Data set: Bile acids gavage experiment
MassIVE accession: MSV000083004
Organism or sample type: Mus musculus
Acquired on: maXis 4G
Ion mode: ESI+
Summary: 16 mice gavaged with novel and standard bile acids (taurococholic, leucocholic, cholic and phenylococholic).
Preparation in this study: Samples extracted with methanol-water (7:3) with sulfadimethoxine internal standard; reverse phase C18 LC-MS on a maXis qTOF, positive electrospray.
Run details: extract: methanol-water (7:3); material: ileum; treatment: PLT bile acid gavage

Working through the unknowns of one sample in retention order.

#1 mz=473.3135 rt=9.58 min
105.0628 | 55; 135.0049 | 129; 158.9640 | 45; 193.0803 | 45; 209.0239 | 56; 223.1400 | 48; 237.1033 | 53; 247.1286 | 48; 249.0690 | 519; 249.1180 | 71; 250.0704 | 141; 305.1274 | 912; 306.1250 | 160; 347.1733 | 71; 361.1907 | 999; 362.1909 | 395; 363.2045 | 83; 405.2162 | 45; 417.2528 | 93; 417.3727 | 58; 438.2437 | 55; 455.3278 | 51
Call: Tentative composition C29H46O3P+. This ion alone may not settle the call.

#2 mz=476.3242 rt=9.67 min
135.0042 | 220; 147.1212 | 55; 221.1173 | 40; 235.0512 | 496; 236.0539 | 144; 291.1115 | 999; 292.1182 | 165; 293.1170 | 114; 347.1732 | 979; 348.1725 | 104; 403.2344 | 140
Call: Tentative composition C28H47NO3P+. This scan alone may not settle the call. Some main peaks are unassigned, so the spectrum may be mixed.

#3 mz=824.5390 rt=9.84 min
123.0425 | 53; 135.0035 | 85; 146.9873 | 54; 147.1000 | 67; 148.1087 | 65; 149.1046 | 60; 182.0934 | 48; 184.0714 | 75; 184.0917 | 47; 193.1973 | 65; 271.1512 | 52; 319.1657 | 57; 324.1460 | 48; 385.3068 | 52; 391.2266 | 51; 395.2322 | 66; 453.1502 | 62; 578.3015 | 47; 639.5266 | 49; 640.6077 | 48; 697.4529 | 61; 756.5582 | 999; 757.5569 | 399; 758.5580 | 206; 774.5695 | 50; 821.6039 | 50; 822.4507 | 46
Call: Tentative composition C45H79NO10P+. This scan alone may not settle the call. Estimated probability 0.77.
Assigned peaks: 640.6077 = C43H78NO2+ (C2HO8P lost); 391.2266 = C19H36O6P+; 324.1460 = C16H22NO6+

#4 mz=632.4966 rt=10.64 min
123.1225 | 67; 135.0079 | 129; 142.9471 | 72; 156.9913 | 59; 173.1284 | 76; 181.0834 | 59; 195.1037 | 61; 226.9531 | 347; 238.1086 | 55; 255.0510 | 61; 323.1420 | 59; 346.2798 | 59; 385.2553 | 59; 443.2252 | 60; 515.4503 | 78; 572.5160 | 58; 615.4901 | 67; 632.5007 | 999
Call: Tentative composition C40H67NNaO3+. This ion alone may not settle the call.

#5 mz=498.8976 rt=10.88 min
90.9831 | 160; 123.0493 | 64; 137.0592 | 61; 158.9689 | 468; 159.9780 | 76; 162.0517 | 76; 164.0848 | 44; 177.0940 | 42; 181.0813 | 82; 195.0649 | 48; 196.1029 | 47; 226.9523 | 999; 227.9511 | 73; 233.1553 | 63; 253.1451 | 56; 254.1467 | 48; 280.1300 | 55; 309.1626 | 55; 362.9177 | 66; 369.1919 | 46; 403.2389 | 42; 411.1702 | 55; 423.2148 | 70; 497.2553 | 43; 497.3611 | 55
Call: Reads as inorganic or metal-containing ion. This scan alone may not settle the call. Estimated probability 0.74.

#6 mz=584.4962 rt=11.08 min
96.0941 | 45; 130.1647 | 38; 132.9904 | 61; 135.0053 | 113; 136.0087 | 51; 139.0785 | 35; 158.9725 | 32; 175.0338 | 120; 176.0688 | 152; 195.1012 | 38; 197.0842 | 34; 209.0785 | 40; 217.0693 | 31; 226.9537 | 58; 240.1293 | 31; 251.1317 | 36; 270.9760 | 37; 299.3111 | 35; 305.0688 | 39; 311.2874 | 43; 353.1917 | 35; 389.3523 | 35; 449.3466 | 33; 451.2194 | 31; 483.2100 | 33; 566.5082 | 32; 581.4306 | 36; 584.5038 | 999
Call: Composition C36H67NNaO3+; not identified further. This ion alone may not settle the call.

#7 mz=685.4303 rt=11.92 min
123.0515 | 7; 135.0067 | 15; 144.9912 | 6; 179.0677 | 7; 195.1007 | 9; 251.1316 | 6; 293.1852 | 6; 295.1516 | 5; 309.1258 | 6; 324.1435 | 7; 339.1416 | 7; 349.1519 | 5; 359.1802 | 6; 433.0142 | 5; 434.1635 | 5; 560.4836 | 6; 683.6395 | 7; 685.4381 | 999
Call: Tentative composition C42H63NaO4P+. This ion alone may not settle the call.

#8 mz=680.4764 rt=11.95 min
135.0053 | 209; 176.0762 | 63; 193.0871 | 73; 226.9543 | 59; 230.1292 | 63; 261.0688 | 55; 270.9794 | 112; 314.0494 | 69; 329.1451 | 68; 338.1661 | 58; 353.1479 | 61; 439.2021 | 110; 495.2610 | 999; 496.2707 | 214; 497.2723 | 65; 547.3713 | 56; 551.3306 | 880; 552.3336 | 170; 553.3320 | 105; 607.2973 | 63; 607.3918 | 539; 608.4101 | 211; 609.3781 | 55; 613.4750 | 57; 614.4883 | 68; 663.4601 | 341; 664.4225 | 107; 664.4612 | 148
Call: Tentative composition C42H67NO4P+. This scan alone may not settle the call.

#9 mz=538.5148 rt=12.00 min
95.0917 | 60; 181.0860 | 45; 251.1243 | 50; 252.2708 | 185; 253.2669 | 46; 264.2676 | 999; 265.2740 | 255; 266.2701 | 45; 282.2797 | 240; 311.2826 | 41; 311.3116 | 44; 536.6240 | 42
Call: Composition C34H68NO3+; not identified further. This scan alone may not settle the call.

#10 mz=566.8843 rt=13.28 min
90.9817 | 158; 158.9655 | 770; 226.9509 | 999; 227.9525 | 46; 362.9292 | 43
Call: Reads as inorganic or metal-containing ion. Estimated probability 0.80.

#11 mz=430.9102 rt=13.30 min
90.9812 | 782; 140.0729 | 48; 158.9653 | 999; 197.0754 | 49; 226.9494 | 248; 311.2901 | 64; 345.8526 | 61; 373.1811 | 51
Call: Likely salt cluster ion: C6H6O12Na7+. Estimated probability 0.84.

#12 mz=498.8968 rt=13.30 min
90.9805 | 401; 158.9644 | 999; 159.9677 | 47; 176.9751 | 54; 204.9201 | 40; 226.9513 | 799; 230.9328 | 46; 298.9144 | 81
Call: Likely salt cluster ion: C7H3O10F6Na6+. Estimated probability 0.96.

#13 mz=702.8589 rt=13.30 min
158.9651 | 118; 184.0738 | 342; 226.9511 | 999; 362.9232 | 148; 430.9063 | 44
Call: Likely salt cluster ion: C10H6O16F6Na9+. This scan alone may not settle the call. Estimated probability 0.89.

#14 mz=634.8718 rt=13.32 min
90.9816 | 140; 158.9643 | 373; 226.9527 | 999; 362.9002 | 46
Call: Reads as inorganic or metal-containing ion. Estimated probability 0.80.

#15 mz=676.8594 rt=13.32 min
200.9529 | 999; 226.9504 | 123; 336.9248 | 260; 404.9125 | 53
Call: Reads as inorganic or metal-containing ion. Estimated probability 0.80.

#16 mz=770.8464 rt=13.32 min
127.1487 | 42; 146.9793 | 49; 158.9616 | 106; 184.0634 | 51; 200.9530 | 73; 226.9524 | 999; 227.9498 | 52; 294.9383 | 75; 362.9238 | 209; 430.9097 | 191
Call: Likely salt cluster ion: C11H7O18F6Na10+. This scan alone may not settle the call. Estimated probability 0.88.

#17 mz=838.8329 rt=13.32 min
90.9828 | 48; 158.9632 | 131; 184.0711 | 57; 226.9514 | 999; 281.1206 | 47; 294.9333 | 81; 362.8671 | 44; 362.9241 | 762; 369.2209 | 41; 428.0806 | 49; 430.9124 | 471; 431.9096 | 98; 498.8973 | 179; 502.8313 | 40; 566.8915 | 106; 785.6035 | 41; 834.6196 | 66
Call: Likely salt cluster ion: C12H8O20F6Na11+. Estimated probability 0.89.

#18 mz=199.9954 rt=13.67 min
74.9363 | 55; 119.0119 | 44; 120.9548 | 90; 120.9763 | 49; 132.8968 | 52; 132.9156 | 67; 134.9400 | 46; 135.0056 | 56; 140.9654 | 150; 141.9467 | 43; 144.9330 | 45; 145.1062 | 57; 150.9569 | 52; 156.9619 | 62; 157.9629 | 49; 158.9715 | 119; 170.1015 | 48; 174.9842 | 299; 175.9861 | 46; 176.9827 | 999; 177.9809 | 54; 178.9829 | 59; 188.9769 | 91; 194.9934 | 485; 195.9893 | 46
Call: Reads as inorganic or metal-containing ion. Estimated probability 0.80.
